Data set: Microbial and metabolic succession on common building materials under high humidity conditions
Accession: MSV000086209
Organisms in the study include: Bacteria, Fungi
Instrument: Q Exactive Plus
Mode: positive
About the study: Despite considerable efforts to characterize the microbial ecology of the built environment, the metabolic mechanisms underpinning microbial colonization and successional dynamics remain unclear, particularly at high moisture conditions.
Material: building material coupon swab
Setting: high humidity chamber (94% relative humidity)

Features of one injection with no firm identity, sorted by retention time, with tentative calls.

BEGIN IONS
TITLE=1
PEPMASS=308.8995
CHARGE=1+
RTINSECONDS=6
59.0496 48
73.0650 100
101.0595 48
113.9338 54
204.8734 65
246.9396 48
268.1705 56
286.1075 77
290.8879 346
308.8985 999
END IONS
Small ions: 73.0650 C4H9O+, 59.0496 C3H7O+.

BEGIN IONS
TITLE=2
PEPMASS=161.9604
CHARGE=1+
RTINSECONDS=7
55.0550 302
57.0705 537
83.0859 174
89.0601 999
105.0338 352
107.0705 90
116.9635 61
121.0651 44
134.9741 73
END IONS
No confident match or formula.

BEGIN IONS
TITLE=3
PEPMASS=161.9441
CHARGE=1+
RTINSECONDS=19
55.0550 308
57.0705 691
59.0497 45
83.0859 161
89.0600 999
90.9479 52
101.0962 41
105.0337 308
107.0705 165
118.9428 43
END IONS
No annotation.
